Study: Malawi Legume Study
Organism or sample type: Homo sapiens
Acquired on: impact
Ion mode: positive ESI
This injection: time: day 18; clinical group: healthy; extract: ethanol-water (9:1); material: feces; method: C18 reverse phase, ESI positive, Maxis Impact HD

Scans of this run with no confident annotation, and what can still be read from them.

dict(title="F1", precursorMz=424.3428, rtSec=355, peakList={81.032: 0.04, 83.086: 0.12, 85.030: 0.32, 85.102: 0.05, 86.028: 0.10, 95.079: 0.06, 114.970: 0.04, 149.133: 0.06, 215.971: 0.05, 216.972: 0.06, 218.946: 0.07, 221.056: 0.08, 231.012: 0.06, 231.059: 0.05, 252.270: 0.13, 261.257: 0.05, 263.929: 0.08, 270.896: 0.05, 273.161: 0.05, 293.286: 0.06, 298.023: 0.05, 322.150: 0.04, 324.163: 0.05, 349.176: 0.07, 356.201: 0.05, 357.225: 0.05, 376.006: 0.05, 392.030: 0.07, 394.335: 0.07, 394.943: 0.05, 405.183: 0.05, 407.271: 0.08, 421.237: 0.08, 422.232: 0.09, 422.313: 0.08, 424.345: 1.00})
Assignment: Tentative composition C25H46NO4+.

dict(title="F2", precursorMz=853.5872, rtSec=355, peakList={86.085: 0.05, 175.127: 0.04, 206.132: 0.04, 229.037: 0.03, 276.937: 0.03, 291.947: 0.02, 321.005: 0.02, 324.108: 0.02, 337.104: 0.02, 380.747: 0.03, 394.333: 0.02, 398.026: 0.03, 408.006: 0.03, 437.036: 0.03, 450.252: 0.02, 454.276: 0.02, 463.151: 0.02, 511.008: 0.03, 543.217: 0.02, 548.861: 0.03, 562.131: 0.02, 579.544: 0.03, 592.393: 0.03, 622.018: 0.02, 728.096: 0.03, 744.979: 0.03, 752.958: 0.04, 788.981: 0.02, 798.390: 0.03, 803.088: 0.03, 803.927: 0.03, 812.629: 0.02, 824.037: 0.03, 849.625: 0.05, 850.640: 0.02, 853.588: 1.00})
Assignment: Ion formula C42H86NaO15+; adduct and structure open. This ion alone may not settle the call.

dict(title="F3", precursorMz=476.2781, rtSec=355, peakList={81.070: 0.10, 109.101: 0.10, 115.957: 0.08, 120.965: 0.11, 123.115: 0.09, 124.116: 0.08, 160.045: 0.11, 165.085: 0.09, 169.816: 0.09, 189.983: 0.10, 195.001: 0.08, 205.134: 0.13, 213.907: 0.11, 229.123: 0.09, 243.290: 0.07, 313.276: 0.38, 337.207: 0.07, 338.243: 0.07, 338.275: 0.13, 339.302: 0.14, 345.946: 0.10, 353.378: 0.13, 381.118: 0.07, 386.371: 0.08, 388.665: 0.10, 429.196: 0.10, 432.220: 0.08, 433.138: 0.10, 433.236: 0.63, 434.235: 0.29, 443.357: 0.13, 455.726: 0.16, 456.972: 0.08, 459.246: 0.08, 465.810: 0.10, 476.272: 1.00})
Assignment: Ion formula C21H44NNaO7P+; adduct and structure open. A better scan would help confirm this.

dict(title="F4", precursorMz=421.2328, rtSec=356, peakList={85.028: (0.04, "C4H5O2+"), 120.969: (0.01, "C2H2O4P+"), 131.070: (0.01, "C6H11O3+"), 146.983: 0.09, 201.760: 0.01, 203.046: 0.01, 221.056: (0.07, "C6H15NaO5P+"), 231.098: 0.01, 252.266: 0.01, 261.102: 0.03, 280.238: 0.01, 321.145: (0.16, "C12H27NaO6P+"), 322.152: 0.01, 323.150: 0.01, 337.205: 0.02, 355.214: 0.04, 356.209: 0.01, 360.353: 0.01, 367.125: 0.01, 373.228: 0.01, 419.183: 0.02, 419.269: 0.01, 421.234: (1.00, "C18H39NaO7P+ precursor")})
Assignment: [M+Na]+ of C18H39O7P; a weak lead is Tri(butoxyethyl)phosphate, CCCCOCCOP(=O)(OCCOCCCC)OCCOCCCC or something close to it. Class: Organic phosphoric acids and derivatives. Estimated probability 0.67.
Candidates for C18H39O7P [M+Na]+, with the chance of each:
Tri(butoxyethyl)phosphate, CCCCOCCOP(=O)(OCCOCCCC)OCCOCCCC, p=0.43
tris[2-(2-methylpropoxy)ethyl] phosphate, CC(C)COCCOP(=O)(OCCOCC(C)C)OCCOCC(C)C, p=0.16
tris[2-[(2-methylpropan-2-yl)oxy]ethyl] phosphate, CC(C)(C)OCCOP(=O)(OCCOC(C)(C)C)OCCOC(C)(C)C, p=0.06
tris[1-(2-methylpropoxy)ethyl] phosphate, CC(C)COC(C)OP(=O)(OC(C)OCC(C)C)OC(C)OCC(C)C, p=0.04
other, p=0.31

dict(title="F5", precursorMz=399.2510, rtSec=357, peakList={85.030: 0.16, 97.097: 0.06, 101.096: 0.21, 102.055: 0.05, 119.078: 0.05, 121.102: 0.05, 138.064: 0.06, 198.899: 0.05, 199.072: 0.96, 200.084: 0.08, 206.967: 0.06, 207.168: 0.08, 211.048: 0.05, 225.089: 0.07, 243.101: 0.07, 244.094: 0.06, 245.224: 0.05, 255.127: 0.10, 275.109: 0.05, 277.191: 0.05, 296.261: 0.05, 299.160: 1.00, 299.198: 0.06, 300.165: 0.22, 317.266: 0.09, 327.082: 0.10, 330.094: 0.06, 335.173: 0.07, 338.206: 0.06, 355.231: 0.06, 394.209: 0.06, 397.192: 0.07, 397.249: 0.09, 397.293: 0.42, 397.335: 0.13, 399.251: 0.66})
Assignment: Tentative composition C18H40O7P+.

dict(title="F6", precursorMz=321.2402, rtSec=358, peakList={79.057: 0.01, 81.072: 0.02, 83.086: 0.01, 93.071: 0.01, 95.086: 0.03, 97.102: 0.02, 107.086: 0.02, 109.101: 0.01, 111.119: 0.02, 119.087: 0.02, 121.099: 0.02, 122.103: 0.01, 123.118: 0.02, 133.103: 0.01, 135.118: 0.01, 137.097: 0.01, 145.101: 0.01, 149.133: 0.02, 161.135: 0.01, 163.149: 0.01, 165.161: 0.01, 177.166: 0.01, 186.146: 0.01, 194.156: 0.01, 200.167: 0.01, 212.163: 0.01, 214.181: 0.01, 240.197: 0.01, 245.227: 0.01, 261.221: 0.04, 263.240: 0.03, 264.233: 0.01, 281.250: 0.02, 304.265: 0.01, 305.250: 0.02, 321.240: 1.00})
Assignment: Low-mass fragments fit 149.133 C11H17+, 123.118 C9H15+, 119.087 C9H11+, 109.101 C8H13+, 107.086 C8H11+, 97.102 C7H13+, 95.086 C7H11+, 83.086 C6H11+.

dict(title="F7", precursorMz=322.2741, rtSec=359, peakList={79.055: (0.06, "C6H7+"), 81.071: (0.20, "C6H9+"), 83.085: (0.04, "C6H11+"), 93.070: (0.09, "C7H9+"), 95.086: (0.17, "C7H11+"), 97.102: (0.04, "C7H13+"), 107.085: (0.10, "C8H11+"), 109.100: 0.09, 111.117: (0.04, "C8H15+"), 119.084: 0.05, 121.102: (0.14, "C9H13+"), 123.118: (0.07, "C9H15+"), 135.115: 0.10, 149.133: (0.08, "C11H17+"), 159.117: (0.04, "C12H15+"), 161.131: 0.04, 163.148: (0.09, "C12H19+"), 173.133: (0.04, "C13H17+"), 177.163: (0.05, "C13H21+"), 186.147: 0.04, 200.167: 0.06, 212.162: 0.03, 214.180: (0.05, "C12H24NO2+"), 226.177: 0.04, 228.193: 0.05, 238.183: 0.04, 240.196: (0.05, "C14H26NO2+"), 243.214: 0.06, 261.222: (0.24, "C18H29O+"), 262.224: 0.04, 263.238: (0.04, "C18H31O+"), 281.249: (0.06, "C18H33O2+"), 304.263: (0.22, "C20H34NO+"), 305.248: (0.15, "C20H33O2+"), 306.252: 0.06, 322.273: (1.00, "C20H36NO2+ precursor")})
Assignment: A weak lead: NAE 18:3, C20H35NO2, [M+H]+. Estimated probability 0.56.

dict(title="F8", precursorMz=665.5269, rtSec=360, peakList={136.062: (0.05, "C4H10NO4+"), 136.919: 0.06, 172.951: 0.05, 229.935: 0.06, 281.241: 0.08, 304.160: 0.06, 311.210: 0.09, 337.202: 0.05, 343.223: (0.13, "C20H32NaO3+"), 344.198: 0.11, 344.255: (1.00, "C20H35NNaO2+"), 345.193: 0.07, 345.257: 0.33, 346.269: 0.11, 350.150: 0.04, 367.216: 0.06, 385.430: 0.07, 390.023: 0.06, 461.190: 0.05, 462.068: 0.06, 468.240: 0.05, 499.072: 0.05, 511.060: 0.07, 523.483: 0.08, 529.312: 0.06, 550.254: 0.04, 561.953: 0.06, 570.446: 0.04, 577.240: 0.05, 585.937: 0.05, 589.280: 0.07, 622.021: 0.10, 626.355: 0.05, 644.523: 0.05, 662.386: 0.08, 663.389: 0.09})
Assignment: Ion C40H70N2NaO4+, likely [2M+Na]+ of C20H35NO2; structure open. This ion alone may not settle the call. Estimated probability 0.76.

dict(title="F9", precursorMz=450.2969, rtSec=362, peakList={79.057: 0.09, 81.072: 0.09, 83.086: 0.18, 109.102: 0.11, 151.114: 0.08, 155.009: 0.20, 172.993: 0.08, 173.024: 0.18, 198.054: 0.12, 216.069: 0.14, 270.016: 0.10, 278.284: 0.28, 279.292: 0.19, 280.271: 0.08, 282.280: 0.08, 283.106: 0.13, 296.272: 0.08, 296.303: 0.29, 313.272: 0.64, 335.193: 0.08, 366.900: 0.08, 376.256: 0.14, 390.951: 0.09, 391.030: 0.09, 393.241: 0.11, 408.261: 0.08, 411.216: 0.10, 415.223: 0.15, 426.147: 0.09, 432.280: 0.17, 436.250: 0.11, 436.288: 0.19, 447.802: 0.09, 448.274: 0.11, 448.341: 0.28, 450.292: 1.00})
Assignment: Low-mass fragments fit 109.102 C8H13+, 83.086 C6H11+.

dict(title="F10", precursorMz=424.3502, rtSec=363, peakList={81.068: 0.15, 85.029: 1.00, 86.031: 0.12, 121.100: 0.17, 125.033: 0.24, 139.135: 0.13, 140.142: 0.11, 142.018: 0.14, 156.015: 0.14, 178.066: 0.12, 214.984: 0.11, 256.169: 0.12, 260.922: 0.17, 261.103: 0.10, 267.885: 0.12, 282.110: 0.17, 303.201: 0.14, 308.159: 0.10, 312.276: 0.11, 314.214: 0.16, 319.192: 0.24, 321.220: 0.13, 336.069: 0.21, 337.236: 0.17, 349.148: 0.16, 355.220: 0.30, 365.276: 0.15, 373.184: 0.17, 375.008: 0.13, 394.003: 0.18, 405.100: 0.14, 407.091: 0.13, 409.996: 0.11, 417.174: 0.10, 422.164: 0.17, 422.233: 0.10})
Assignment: Mass differences fit C3H9N to 365.276. Low-mass fragments fit 85.029 C4H5O2+.

dict(title="F11", precursorMz=438.2983, rtSec=367, peakList={84.080: 0.04, 84.960: 0.04, 88.024: 0.06, 89.061: 0.07, 126.099: 0.04, 133.084: 0.08, 140.070: (0.11, "C7H10NO2+"), 142.029: 0.04, 155.008: 0.07, 157.104: 0.05, 175.116: 0.05, 266.283: (0.54, "C18H36N+"), 267.272: 0.05, 272.941: 0.05, 284.293: 0.13, 288.924: 0.06, 299.275: 0.05, 313.200: 0.04, 356.917: 0.05, 364.237: 0.04, 370.816: 0.05, 374.029: 0.04, 386.442: 0.04, 395.910: 0.04, 397.030: 0.05, 398.844: 0.05, 405.779: 0.05, 413.982: 0.05, 416.033: 0.04, 416.155: 0.05, 420.288: (0.04, "C21H43NO5P+"), 420.335: 0.04, 420.489: 0.06, 425.294: 0.04, 427.766: 0.06, 438.297: (1.00, "C21H45NO6P+ precursor")})
Assignment: A weak lead: LPE O-16:1, C21H44NO6P, [M+H]+. Estimated probability 0.54.

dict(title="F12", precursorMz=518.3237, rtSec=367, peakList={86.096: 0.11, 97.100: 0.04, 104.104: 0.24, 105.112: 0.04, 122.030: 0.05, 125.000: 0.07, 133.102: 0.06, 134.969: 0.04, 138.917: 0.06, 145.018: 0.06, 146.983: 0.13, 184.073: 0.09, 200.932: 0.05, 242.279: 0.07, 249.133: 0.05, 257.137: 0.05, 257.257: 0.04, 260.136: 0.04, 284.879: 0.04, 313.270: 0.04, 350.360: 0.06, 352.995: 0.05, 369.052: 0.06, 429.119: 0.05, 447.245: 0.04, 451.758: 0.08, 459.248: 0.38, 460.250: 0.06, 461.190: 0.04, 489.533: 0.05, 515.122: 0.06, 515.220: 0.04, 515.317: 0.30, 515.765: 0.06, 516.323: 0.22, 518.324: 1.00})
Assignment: Probably LPC 16:0, C24H50NO7P, as [M+Na]+.

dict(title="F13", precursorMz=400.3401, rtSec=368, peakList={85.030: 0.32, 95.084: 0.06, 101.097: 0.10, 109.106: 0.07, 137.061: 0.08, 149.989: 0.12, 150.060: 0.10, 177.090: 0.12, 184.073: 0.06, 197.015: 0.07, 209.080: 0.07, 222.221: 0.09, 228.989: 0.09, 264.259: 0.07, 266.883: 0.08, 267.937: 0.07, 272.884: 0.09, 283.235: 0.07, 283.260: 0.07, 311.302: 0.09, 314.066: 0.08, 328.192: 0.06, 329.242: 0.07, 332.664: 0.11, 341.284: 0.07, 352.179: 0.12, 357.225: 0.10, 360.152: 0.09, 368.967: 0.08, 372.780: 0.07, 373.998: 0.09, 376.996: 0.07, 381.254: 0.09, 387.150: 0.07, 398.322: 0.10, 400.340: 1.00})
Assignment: Ion formula C23H46NO4+; adduct and structure open. A better scan would help confirm this.

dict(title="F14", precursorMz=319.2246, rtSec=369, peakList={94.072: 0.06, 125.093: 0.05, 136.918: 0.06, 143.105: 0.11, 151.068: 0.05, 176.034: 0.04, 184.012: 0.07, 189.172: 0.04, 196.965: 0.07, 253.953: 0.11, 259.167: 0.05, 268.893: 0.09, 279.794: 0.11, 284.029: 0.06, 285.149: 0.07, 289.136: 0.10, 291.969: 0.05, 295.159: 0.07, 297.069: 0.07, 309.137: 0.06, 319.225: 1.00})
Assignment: Tentative composition C20H31O3+. A better scan would help confirm this.

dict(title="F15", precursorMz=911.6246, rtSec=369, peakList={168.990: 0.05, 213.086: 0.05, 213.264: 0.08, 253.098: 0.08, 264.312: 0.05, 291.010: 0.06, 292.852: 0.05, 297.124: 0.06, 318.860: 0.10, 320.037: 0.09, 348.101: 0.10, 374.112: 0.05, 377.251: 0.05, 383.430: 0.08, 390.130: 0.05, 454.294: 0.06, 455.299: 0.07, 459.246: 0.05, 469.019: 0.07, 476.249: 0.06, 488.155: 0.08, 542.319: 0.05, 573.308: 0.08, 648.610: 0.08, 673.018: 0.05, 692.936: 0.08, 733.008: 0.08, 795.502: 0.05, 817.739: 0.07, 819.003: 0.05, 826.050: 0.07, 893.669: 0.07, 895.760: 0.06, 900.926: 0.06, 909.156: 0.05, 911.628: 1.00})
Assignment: Tentative composition C45H92NaO16+. This ion alone may not settle the call.

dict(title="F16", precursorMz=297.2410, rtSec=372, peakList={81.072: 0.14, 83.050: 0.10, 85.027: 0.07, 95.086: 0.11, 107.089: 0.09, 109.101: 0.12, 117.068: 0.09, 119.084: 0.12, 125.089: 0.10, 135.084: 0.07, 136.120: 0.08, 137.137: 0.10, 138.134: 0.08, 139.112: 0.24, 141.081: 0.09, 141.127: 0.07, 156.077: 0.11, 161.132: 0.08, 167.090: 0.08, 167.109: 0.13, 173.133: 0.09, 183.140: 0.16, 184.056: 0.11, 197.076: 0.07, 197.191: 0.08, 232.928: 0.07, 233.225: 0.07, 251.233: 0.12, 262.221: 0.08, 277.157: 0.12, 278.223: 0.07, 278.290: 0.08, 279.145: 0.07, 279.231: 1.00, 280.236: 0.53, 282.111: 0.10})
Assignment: Tentative composition C18H33O3+.
